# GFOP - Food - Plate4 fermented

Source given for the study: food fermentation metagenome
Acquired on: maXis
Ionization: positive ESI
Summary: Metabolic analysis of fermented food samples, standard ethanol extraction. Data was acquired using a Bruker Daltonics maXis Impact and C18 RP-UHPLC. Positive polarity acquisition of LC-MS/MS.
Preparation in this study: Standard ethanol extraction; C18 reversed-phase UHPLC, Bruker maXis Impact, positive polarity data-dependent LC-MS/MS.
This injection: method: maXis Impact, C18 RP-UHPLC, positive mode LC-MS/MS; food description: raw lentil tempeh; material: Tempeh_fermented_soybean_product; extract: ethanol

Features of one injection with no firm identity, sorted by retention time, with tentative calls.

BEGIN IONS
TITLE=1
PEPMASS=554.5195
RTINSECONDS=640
554.520 132
537.511 372
536.509 999 C34H66NO3+ (H2O lost)
518.496 206 C34H64NO2+ (2 H2O lost)
317.291 75
316.287 318 C18H38NO3+
299.280 128
298.277 585 C18H36NO2+
281.269 147
280.267 694
263.256 172
262.255 884 C18H32N+
256.266 259 C16H34NO+
250.255 96 C17H32N+
END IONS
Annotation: Tentatively the lipid Cer 34:1;O3 (C34H67NO4, [M+H]+).

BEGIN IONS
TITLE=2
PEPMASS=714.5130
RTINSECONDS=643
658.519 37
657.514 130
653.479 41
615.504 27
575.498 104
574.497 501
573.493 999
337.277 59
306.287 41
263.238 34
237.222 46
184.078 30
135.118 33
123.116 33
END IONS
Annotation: The ion is C39H73NO8P+.

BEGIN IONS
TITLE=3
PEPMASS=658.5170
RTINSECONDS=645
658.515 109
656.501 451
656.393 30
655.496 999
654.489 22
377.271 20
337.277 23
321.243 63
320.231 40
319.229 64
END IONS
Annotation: Formula candidates: C37H73NO6P+, score 0.33. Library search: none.

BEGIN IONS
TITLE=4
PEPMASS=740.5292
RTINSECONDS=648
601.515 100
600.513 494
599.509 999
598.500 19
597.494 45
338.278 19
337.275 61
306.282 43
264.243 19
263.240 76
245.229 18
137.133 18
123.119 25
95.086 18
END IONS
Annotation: The ion is C41H75NO8P+.

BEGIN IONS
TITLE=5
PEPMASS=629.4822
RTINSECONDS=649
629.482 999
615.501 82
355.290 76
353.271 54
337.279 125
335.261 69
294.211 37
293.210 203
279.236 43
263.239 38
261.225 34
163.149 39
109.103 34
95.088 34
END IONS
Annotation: Small ions: 163.149 C12H19+. No confident formula. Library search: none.

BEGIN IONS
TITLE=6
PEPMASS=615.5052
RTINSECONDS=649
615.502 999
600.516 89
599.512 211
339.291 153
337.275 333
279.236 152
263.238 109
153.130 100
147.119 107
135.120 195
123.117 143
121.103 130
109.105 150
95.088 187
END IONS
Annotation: Tentative composition C39H67O5+. Another ion of the same compound would help confirm this.

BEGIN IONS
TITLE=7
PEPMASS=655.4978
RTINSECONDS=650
655.498 999
377.267 10
376.256 8
375.255 43 C23H35O4+
338.280 7
337.276 22 C21H37O3+
321.243 27
320.231 13
319.227 79
317.214 5 C20H29O3+
END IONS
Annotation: C39H68NaO6+; most likely C39H68O6 as [M+Na]+. No structure assigned.

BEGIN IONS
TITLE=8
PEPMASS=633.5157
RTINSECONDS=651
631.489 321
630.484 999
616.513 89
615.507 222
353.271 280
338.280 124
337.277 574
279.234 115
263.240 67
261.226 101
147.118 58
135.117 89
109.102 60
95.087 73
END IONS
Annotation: The ion is C39H69O6+.

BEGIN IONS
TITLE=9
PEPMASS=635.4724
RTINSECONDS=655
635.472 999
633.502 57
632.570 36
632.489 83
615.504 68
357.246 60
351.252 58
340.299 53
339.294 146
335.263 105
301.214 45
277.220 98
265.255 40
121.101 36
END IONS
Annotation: No confident formula. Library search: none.

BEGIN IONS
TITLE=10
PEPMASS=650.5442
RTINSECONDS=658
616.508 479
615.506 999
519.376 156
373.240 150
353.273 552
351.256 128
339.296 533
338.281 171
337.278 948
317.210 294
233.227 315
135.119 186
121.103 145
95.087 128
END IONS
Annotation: Losses from the precursor: H2O + NH3 to 615.506. Small ions: 95.087 C7H11+. No confident formula. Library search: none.

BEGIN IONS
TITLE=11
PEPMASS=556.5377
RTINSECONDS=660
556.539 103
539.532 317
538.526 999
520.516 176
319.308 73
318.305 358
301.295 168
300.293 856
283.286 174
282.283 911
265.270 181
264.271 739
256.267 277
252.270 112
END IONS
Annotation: Losses from the precursor: H2O to 538.526, 2 H2O to 520.516. No confident formula. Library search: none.

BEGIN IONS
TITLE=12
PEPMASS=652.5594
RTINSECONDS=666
618.526 89
617.525 200
602.528 57
377.272 150
356.292 69
355.289 253
340.296 51
339.293 130
338.283 144
337.277 999
321.244 817 C20H33O3+
263.240 85
245.228 54 C18H29+
109.101 104 C8H13+
END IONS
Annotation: Tentative composition C39H74NO6+. Another ion of the same compound would help confirm this.

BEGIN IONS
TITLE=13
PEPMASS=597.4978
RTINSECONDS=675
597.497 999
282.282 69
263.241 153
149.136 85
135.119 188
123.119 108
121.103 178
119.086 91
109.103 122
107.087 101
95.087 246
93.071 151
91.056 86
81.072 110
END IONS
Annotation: Small ions: 121.103 C9H13+, 107.087 C8H11+, 95.087 C7H11+, 93.071 C7H9+. No confident formula. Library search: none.

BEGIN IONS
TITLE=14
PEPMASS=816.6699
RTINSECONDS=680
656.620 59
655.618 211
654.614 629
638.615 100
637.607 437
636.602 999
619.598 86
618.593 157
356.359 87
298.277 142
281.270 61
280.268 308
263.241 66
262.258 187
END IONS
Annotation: Losses from the precursor: C6H10O5 to 654.614, C6H12O6 to 636.602. No confident formula. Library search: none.

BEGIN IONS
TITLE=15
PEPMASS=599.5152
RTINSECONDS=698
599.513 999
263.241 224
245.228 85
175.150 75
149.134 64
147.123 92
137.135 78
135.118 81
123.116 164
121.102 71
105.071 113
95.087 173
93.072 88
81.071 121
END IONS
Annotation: Small ions: 149.134 C11H17+, 147.123 C5H15N4O+, 135.118 C10H15+, 121.102 C9H13+, 95.087 C7H11+, 81.071 C6H9+. No confident formula. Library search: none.

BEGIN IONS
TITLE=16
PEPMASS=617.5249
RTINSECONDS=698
617.526 999 C38H69N2O4+ precursor
614.492 103
600.518 117
599.517 275 C38H67N2O3+ (H2O lost)
543.484 80 C35H63N2O2+ (C3H6O2 lost)
540.016 83
477.993 77
339.297 183 C20H39N2O2+
338.283 147
337.282 424 C20H37N2O2+
335.263 102
261.226 139
109.103 88
95.086 90 C7H11+
END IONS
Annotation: Tentative composition C38H69N2O4+.
Chance of each structure for C38H68N2O4 [M+H]+: CCCCCC1OC1CC=CCCCCCCCC(=O)NCCNC(=O)CCCCCCCC=CCC1OC1CCCCC: 0.07; CCCCCC1OC1CC=CCCCCCCC(CCC(CCCCCCC=CCC1OC1CCCCC)C(N)=O)C(N)=O: 0.04; not listed: 0.89

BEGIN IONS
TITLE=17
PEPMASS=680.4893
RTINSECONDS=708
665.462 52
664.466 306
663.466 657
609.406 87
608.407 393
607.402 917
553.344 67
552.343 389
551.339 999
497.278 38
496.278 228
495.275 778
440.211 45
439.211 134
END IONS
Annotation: Tentative composition C42H67NO4P+. This scan alone may not settle the call. Much of the strong signal is not assigned to this ion.

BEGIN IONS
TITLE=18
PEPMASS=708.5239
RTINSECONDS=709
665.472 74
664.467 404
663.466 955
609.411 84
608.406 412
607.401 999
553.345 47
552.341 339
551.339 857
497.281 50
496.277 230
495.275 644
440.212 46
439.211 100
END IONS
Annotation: Losses from the precursor: C2H7N to 663.466. Formula candidates: C37H74NO11+, score 0.20. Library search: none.

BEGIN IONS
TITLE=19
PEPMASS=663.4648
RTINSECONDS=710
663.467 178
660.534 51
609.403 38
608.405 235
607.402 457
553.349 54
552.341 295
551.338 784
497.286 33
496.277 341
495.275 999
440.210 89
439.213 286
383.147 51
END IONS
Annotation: Losses from the precursor: C4H8 to 607.402. Formula candidates: C42H63O6+, score 0.17. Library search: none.

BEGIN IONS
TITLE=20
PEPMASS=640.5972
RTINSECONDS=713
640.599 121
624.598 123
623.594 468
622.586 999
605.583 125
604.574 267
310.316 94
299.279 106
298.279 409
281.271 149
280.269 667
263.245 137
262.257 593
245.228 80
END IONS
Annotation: Losses from the precursor: H2O to 622.586, 2 H2O to 604.574. No confident formula. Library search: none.

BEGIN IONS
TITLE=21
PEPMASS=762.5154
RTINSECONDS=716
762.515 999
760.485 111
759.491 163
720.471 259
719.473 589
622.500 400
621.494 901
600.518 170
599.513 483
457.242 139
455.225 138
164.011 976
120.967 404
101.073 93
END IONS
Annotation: Losses from the precursor: C3H6 to 720.471, C2H8NO4P to 621.494. No confident formula. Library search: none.

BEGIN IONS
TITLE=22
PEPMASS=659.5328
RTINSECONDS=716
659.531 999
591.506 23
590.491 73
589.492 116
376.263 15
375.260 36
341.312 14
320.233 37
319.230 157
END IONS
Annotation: Formula candidates: C40H71N2O5+, score 0.09. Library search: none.

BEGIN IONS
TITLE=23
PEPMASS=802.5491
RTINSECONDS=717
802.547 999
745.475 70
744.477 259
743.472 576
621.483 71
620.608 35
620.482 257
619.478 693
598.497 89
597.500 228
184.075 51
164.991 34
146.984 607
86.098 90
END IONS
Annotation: Losses from the precursor: C3H9N to 743.472. Small ions: 86.098 C5H12N+. No confident formula. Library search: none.

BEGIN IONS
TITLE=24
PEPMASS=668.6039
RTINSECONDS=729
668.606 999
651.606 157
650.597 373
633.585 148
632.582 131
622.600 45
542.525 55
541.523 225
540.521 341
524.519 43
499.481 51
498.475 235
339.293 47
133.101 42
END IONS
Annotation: Likely inorganic or metal-containing ion.

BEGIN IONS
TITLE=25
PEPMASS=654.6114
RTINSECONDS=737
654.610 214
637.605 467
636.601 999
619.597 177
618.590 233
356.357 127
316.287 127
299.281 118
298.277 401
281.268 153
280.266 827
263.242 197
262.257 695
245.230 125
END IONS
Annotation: Losses from the precursor: H2O to 636.601, 2 H2O to 618.590. No confident formula. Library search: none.

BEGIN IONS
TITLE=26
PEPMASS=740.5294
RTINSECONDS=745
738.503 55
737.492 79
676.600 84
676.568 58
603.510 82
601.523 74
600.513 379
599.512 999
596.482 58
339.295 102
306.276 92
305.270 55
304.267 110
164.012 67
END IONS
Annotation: Losses from the precursor: C2H8NO4P to 599.512. No confident formula. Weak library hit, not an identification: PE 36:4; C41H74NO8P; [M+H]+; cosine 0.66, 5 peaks.

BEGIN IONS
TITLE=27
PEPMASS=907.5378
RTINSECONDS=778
907.535 464 C55H72N4NaO6+ precursor
905.692 13
631.244 33
630.241 199
629.239 541
628.230 41
599.226 17
598.214 41
597.212 90 C34H30N4NaO5+
556.215 15
555.234 80
554.227 346
553.224 999
553.130 15
END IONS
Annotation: Tentative composition C55H72N4NaO6+.
Chance of each structure for C55H72N4O6 [M+Na]+: Pheophytin-b, C=Cc1c(C)c2cc3nc(c4c5[nH]c(cc6nc(cc1[nH]2)C(C=O)=C6CC)c(C)c5C(=O)C4C(=O)OC)C(CCC(=O)OCC=C(C)CCCC(C)CCCC(C)CCCC(C)C)C3C: 0.12; not listed: 0.88

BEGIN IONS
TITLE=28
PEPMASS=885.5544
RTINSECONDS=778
885.558 616 C55H73N4O6+ precursor
858.574 43
857.548 49
609.265 64 C35H37N4O6+
608.256 366
607.257 999 C35H35N4O6+
606.250 206
580.269 36
579.260 65 C34H35N4O5+
549.241 24
548.240 210
547.236 547 C33H31N4O4+
545.215 22
158.965 27
END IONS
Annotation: C55H73N4O6+; most likely C55H72N4O6 as [M+H]+. No structure assigned.
Chance of each structure for C55H72N4O6 [M+H]+: C=CC1=C(C)C2=NC1=CC1=NC(=C(CC)C1=CO)C=c1[nH]c3c(c1C)C(=O)C(C(=O)OC)C=3C1=NC(=C2)C(C)C1CCC(=O)OCC=C(C)CCCC(C)CCCC(C)CCCC(C)C: 0.30; C=CC1=C(C)C2=NC1=CC1=NC(=CC3=NC4=C(C5=NC(=C2)C(C)C5CCC(=O)OCC=C(C)CCCC(C)CCCC(C)CCCC(C)C)C(O)(C(=O)OC)C(=O)C4=C3C)C(CC)=C1C: 0.07; C=CC1=C2C=C3N=C(C=c4[nH]c5c(c4C)C(=O)C(C(=O)OC)C=5C4=NC(=CC(=N2)C1=CO)C(C)C4CCC(=O)OCC=C(C)CCCC(C)CCCC(C)CCCC(C)C)C(CC)=C3C: 0.04; not listed: 0.59
